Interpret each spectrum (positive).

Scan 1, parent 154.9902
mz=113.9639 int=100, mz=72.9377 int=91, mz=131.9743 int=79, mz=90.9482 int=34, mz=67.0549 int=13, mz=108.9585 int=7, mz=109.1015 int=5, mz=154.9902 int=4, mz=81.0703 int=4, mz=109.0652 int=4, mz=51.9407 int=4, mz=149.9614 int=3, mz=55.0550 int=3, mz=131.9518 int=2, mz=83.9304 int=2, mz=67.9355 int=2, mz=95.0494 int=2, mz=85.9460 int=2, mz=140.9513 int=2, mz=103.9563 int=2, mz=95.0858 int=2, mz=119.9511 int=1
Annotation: Likely inorganic or metal-containing ion. Elutes at 199 s.

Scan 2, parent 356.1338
mz=74.0970 int=100 (C4H12N+), mz=114.0915 int=43 (C6H12NO+), mz=218.1746 int=23, mz=57.0705 int=11 (C4H9+), mz=338.1234 int=10 (C16H20NO7+), mz=270.2072 int=9, mz=321.1334 int=8, mz=296.1138 int=7 (C14H18NO6+), mz=292.1200 int=7, mz=208.1321 int=7, mz=278.1031 int=7 (C14H16NO5+), mz=320.1141 int=6 (C16H18NO6+), mz=303.1218 int=6, mz=310.1291 int=6 (C15H20NO6+), mz=275.0906 int=6, mz=264.1224 int=6, mz=229.0852 int=5, mz=177.0536 int=5, mz=69.0703 int=5 (C5H9+), mz=190.0860 int=5 (C11H12NO2+), mz=191.0690 int=4, mz=274.1109 int=4
Annotation: Ion formula probably C16H22NO8+. Elutes at 186 s.

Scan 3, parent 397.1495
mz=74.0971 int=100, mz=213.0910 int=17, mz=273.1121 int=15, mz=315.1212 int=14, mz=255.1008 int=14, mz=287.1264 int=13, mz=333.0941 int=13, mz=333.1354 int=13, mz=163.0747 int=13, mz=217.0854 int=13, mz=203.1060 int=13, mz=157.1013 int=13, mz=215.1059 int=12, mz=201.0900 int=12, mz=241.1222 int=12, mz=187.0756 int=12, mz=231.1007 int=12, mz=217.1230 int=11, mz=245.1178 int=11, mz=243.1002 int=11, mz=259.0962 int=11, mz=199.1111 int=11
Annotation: The ion is C19H25O9+. This scan alone may not settle the call. Elutes at 195 s.

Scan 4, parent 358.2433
mz=74.0970 int=100, mz=59.0498 int=31 (C3H7O+), mz=89.0601 int=20 (C4H9O2+), mz=103.0755 int=20 (C5H11O2+), mz=133.0860 int=10 (C6H13O3+), mz=57.0705 int=9 (C4H9+), mz=147.1013 int=5 (C7H15O3+), mz=323.1114 int=5, mz=295.1155 int=4, mz=305.1010 int=4, mz=161.0953 int=4, mz=341.1232 int=4, mz=276.0860 int=4, mz=189.0911 int=3, mz=259.0981 int=3, mz=277.1076 int=3, mz=133.1011 int=3, mz=83.0496 int=3, mz=281.1017 int=3, mz=231.0998 int=3, mz=173.0957 int=3, mz=110.0607 int=3
Annotation: Ion formula probably C15H36NO8+. Likely class: Organooxygen compounds. Elutes at 192 s.

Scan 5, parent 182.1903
mz=182.1903 int=100 (precursor), mz=100.1124 int=22 (C6H14N+), mz=83.0860 int=20 (C6H11+), mz=113.9639 int=8, mz=55.0549 int=5 (C4H7+), mz=131.9743 int=4, mz=155.9746 int=4, mz=159.9691 int=2, mz=72.9375 int=2, mz=177.9565 int=2, mz=140.0708 int=2, mz=136.0012 int=1, mz=132.9584 int=1, mz=139.9824 int=1, mz=122.0238 int=1, mz=90.9482 int=1, mz=117.9905 int=1, mz=116.9660 int=1, mz=141.9587 int=1, mz=114.9483 int=1, mz=136.0755 int=1, mz=102.9481 int=1
Annotation: The ion is C12H24N+. This scan alone may not settle the call. Elutes at 192 s.

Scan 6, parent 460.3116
mz=74.0970 int=100, mz=89.0602 int=66 (C4H9O2+), mz=133.0864 int=30 (C6H13O3+), mz=57.0705 int=12 (C4H9+), mz=177.1115 int=6, mz=87.0442 int=5 (C4H7O2+), mz=442.1563 int=4, mz=361.1263 int=4, mz=365.1262 int=3, mz=107.0701 int=3, mz=323.2023 int=3, mz=422.3817 int=3
Annotation: Ion formula probably C20H46NO10+. Elutes at 187 s.

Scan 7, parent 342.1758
mz=117.0548 int=100 (C5H9O3+), mz=103.0393 int=34 (C4H7O3+), mz=59.0498 int=27 (C3H7O+), mz=74.0970 int=23, mz=103.0758 int=8 (C5H11O2+), mz=161.0809 int=4, mz=87.0444 int=4, mz=324.1076 int=2, mz=307.1184 int=2, mz=278.1022 int=2, mz=147.0647 int=2, mz=232.0995 int=2, mz=260.0934 int=2, mz=114.0914 int=2, mz=324.1476 int=2, mz=218.0830 int=2, mz=161.0955 int=2, mz=264.0863 int=2, mz=57.0705 int=1, mz=191.0702 int=1, mz=119.0856 int=1, mz=163.0754 int=1
Annotation: The ion is C13H28NO9+. Likely class: Carboxylic acids and derivatives. This scan alone may not settle the call. Elutes at 188 s.

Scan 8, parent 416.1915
mz=103.0393 int=100 (C4H7O3+), mz=74.0970 int=17, mz=87.0445 int=13 (C4H7O2+), mz=89.0603 int=10 (C4H9O2+), mz=103.0757 int=9 (C5H11O2+), mz=147.0652 int=9 (C6H11O4+), mz=59.0499 int=9 (C3H7O+), mz=133.0859 int=5 (C6H13O3+), mz=131.0703 int=4 (C6H11O3+), mz=163.0966 int=3, mz=191.0910 int=2, mz=343.2698 int=2, mz=325.2577 int=2, mz=207.1235 int=2, mz=121.0860 int=2, mz=57.0706 int=2, mz=235.1176 int=2, mz=99.0444 int=1, mz=119.0705 int=1, mz=219.0494 int=1, mz=77.0602 int=1, mz=147.1016 int=1
Annotation: Ion formula probably C19H30NO9+. This spectrum alone may not be enough to confirm it. Elutes at 183 s.

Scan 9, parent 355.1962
mz=117.0549 int=100 (C5H9O3+), mz=59.0499 int=49 (C3H7O+), mz=89.0603 int=36 (C4H9O2+), mz=74.0970 int=30, mz=189.0907 int=13 (C12H13O2+), mz=308.8997 int=12, mz=291.1230 int=10, mz=175.0756 int=9 (C11H11O2+), mz=133.0859 int=9 (C6H13O3+), mz=245.1171 int=9, mz=157.1015 int=9 (C12H13+), mz=159.0803 int=8 (C11H11O+), mz=145.1010 int=8 (C11H13+), mz=135.0806 int=7 (C9H11O+), mz=147.0809 int=7 (C10H11O+), mz=201.0907 int=7, mz=165.0535 int=7, mz=337.1341 int=7, mz=203.1059 int=7, mz=229.1224 int=7, mz=109.0649 int=7 (C7H9O+), mz=133.1012 int=7 (C10H13+)
Annotation: Tentatively COC(=O)COCCOCCOCCOCCOCCOCCO or a related isomer (C15H30O9, [M+H]+). Elutes at 199 s.
Structure candidates for C15H30O9 [M+H]+, most likely first: COC(=O)COCCOCCOCCOCCOCCOCCO (0.41); O=C(O)CCOCCOCCOCCOCCOCCOCCO (0.06); other (0.53)

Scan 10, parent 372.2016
mz=74.0971 int=100 (C4H12N+), mz=117.0549 int=12 (C5H9O3+), mz=114.0917 int=10 (C6H12NO+), mz=228.1586 int=9, mz=57.0706 int=9 (C4H9+), mz=273.1110 int=5, mz=59.0499 int=4 (C3H7O+), mz=128.0711 int=4 (C6H10NO2+), mz=291.1217 int=4, mz=89.0601 int=4, mz=177.0909 int=4, mz=309.1350 int=4, mz=309.0965 int=4, mz=205.0848 int=3, mz=355.1380 int=3, mz=319.1180 int=3, mz=337.0874 int=3, mz=291.0857 int=3, mz=191.1064 int=3, mz=203.1065 int=3, mz=249.1118 int=3, mz=165.0549 int=3
Annotation: Ion formula probably C18H30NO7+. Elutes at 196 s.

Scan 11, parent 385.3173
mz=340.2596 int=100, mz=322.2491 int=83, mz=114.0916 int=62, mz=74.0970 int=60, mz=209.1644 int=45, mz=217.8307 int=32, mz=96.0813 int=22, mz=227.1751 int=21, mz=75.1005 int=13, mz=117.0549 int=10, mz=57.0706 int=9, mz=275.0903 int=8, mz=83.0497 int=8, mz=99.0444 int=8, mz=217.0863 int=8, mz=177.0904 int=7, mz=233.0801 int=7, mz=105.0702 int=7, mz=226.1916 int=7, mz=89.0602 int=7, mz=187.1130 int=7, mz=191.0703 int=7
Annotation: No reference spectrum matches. Tentative formulas, best first: C20H41N4O3+ 0.27. Neutral losses: C2H7N to 340.2596. Low-mass fragments fit 117.0549 C5H9O3+, 114.0916 C6H12NO+, 105.0702 C8H9+, 99.0444 C5H7O2+, 96.0813 C6H10N+, 89.0602 C4H9O2+, 83.0497 C5H7O+, 74.0970 C4H12N+. Elutes at 185 s.

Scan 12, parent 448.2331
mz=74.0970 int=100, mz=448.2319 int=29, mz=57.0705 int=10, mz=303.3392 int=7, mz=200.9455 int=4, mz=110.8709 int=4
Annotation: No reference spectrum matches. Tentative formulas, best first: C24H34NO7+ 0.26. Low-mass fragments fit 74.0970 C4H12N+. Elutes at 189 s.

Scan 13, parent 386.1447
mz=74.0970 int=100, mz=99.0445 int=48 (C5H7O2+), mz=341.2630 int=31, mz=323.2522 int=28, mz=73.0289 int=17 (C3H5O2+), mz=117.0546 int=12 (C5H9O3+), mz=114.0914 int=11, mz=57.0705 int=9 (C4H9+), mz=210.1677 int=9, mz=305.1013 int=7, mz=103.0392 int=7 (C4H7O3+), mz=161.0807 int=7 (C7H13O4+), mz=59.0498 int=6 (C3H7O+), mz=209.1651 int=6, mz=351.1020 int=5, mz=228.1779 int=5, mz=96.0810 int=5, mz=220.1391 int=5, mz=205.1064 int=5, mz=220.1645 int=5, mz=89.0602 int=5 (C4H9O2+), mz=323.1098 int=5
Annotation: Ion formula probably C17H24NO9+. This scan alone may not settle the call. Elutes at 183 s.

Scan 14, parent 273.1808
mz=114.0916 int=100 (C6H12NO+), mz=111.0443 int=13 (C6H7O2+), mz=96.0811 int=7 (C6H10N+), mz=224.1284 int=7 (C12H18NO3+), mz=115.0756 int=6 (C6H11O2+), mz=131.1181 int=6 (C6H15N2O+), mz=241.1544 int=6 (C12H21N2O3+), mz=206.1181 int=4 (C12H16NO2+), mz=129.0543 int=3, mz=227.1056 int=3, mz=97.0653 int=3, mz=199.1119 int=3, mz=143.0705 int=3, mz=185.0964 int=3, mz=255.1111 int=3, mz=196.1333 int=3, mz=128.1073 int=3, mz=156.1018 int=2, mz=55.0549 int=2, mz=83.0496 int=2, mz=161.0809 int=2, mz=157.1009 int=2
Annotation: Likely formula C13H24N2O4 ([M+H]+, ion C13H25N2O4+). Likely class: Fatty Acyls. Elutes at 191 s.
Structure candidates for C13H24N2O4 [M+H]+, most likely first: NC(=O)CCCCCNC(=O)CCCCCC(=O)O (in silico) (0.07); COC(=O)CCCCC(=O)NCCCCCC(N)=O (in silico) (0.05); other (0.88)

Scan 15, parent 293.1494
mz=293.1503 int=100 (precursor), mz=124.0759 int=27 (C7H10NO+), mz=122.0604 int=18 (C7H8NO+), mz=217.9414 int=17, mz=173.0966 int=13 (C12H13O+), mz=201.0905 int=13 (C13H13O2+), mz=275.1368 int=13, mz=136.0760 int=12 (C8H10NO+), mz=247.1443 int=12 (C14H19N2O2+), mz=219.1001 int=12, mz=159.0803 int=11 (C11H11O+), mz=248.1273 int=11, mz=187.1124 int=11 (C13H15O+), mz=159.1170 int=10 (C12H15+), mz=119.0859 int=10 (C9H11+), mz=157.1016 int=9 (C12H13+), mz=203.1065 int=9 (C13H15O2+), mz=263.1389 int=9 (C14H19N2O3+), mz=135.1172 int=8 (C10H15+), mz=177.0913 int=8 (C11H13O2+), mz=189.0914 int=8 (C12H13O2+), mz=247.0998 int=8
Annotation: Ion formula probably C15H21N2O4+. This scan alone may not settle the call. Elutes at 194 s.

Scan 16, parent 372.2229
mz=117.0548 int=100 (C5H9O3+), mz=89.0602 int=42 (C4H9O2+), mz=59.0498 int=31 (C3H7O+), mz=133.0860 int=17 (C6H13O3+), mz=210.1488 int=12 (C12H20NO2+), mz=74.0970 int=12, mz=161.0809 int=6 (C7H13O4+), mz=182.1539 int=5 (C11H20NO+), mz=87.0445 int=4, mz=177.1120 int=3, mz=100.1124 int=3, mz=128.0707 int=2, mz=337.2124 int=2, mz=228.1601 int=2, mz=103.0394 int=2, mz=372.2196 int=2 (precursor), mz=218.7584 int=2, mz=111.0444 int=1, mz=131.0704 int=1, mz=57.0706 int=1
Annotation: [M+NH4]+ of C15H30O9; best candidate, uncertain: COC(=O)COCCOCCOCCOCCOCCOCCO. Likely class: Carboxylic acids and derivatives. Elutes at 198 s.
Structure candidates for C15H30O9 [M+NH4]+, most likely first: COC(=O)COCCOCCOCCOCCOCCOCCO (0.52); O=C(O)CCOCCOCCOCCOCCOCCOCCO (0.04); COCC(=O)OCCOCCOCCOCCOCCOCCO (0.04); other (0.40)

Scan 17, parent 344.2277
mz=87.0446 int=100 (C4H7O2+), mz=74.0970 int=12, mz=175.0966 int=11 (C8H15O4+), mz=344.2241 int=5, mz=89.0602 int=5 (C4H9O2+), mz=131.0703 int=5 (C6H11O3+), mz=59.0498 int=3, mz=73.0289 int=2, mz=69.0341 int=2, mz=113.0603 int=1, mz=157.0866 int=1, mz=95.0497 int=1, mz=86.0605 int=1
Annotation: [M+NH4]+ of C14H30O8; best candidate, uncertain: heptaethylene glycol, OCCOCCOCCOCCOCCOCCOCCO. Elutes at 193 s.
Structure candidates for C14H30O8 [M+NH4]+, most likely first: heptaethylene glycol, OCCOCCOCCOCCOCCOCCOCCO (0.64); other (0.36)

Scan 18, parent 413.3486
mz=340.2594 int=100 (C18H34N3O3+), mz=322.2488 int=60, mz=213.1961 int=28 (C12H25N2O+), mz=100.1124 int=23 (C6H14N+), mz=74.0971 int=12 (C4H12N+), mz=196.1692 int=10 (C12H22NO+), mz=209.1651 int=7 (C12H21N2O+), mz=114.0917 int=7 (C6H12NO+), mz=226.1917 int=6 (C12H24N3O+), mz=210.1490 int=4, mz=223.1442 int=3, mz=83.0860 int=2, mz=126.0918 int=2, mz=175.0753 int=2, mz=117.1392 int=2, mz=243.1023 int=2, mz=303.1244 int=2, mz=195.1860 int=2, mz=257.1176 int=1, mz=85.0623 int=1, mz=222.1597 int=1, mz=199.0764 int=1
Annotation: Ion formula probably C22H45N4O3+. Elutes at 200 s.

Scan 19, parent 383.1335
mz=74.0970 int=100, mz=301.1073 int=22 (C17H17O5+), mz=218.0203 int=20, mz=159.0804 int=18 (C11H11O+), mz=347.1132 int=17 (C18H19O7+), mz=319.1206 int=16, mz=273.1122 int=16 (C16H17O4+), mz=173.0958 int=16 (C12H13O+), mz=217.9930 int=16, mz=365.1254 int=16, mz=213.0910 int=16 (C14H13O2+), mz=337.1293 int=16 (C17H21O7+), mz=185.0958 int=15 (C13H13O+), mz=245.1179 int=15 (C15H17O3+), mz=259.0974 int=15 (C15H15O4+), mz=57.0706 int=14 (C4H9+), mz=229.1212 int=14, mz=217.0866 int=13 (C13H13O3+), mz=175.0754 int=13 (C11H11O2+), mz=257.1170 int=13 (C16H17O3+), mz=203.1064 int=13 (C13H15O2+), mz=215.1068 int=13 (C14H15O2+)
Annotation: Likely formula C18H22O9 ([M+H]+, ion C18H23O9+). Elutes at 192 s.

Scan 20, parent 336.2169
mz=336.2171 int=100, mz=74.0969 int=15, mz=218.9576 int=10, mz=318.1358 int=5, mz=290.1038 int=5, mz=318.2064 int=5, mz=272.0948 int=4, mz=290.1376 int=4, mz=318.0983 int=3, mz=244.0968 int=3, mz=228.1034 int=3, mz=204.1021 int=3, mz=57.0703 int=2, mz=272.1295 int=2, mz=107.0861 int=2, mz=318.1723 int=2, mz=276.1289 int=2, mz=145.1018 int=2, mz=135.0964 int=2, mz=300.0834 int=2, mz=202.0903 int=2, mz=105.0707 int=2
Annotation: Likely formula C19H29NO4 ([M+H]+, ion C19H30NO4+). Elutes at 184 s.

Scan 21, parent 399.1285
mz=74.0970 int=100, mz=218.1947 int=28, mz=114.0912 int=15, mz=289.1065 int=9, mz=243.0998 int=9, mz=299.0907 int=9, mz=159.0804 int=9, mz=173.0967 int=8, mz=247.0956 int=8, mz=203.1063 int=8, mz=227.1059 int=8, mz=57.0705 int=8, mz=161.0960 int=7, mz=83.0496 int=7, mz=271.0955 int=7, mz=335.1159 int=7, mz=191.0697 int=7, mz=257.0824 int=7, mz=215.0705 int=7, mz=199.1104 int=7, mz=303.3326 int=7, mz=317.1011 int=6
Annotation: Ion formula probably C18H23O10+. This scan alone may not settle the call. Some main peaks are unassigned, so the spectrum may be mixed. Elutes at 191 s.

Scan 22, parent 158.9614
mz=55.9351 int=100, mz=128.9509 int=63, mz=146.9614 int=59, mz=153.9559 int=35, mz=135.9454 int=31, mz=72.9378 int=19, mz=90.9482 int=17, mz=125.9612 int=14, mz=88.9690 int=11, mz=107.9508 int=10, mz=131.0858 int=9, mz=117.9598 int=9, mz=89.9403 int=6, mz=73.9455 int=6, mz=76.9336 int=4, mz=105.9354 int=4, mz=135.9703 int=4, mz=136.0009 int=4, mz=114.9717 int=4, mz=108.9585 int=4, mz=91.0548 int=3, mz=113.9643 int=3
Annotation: Likely inorganic or metal-containing ion. Elutes at 195 s.

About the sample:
Source given for the study: environmental samples
Acquired on: Q Exactive
Sample: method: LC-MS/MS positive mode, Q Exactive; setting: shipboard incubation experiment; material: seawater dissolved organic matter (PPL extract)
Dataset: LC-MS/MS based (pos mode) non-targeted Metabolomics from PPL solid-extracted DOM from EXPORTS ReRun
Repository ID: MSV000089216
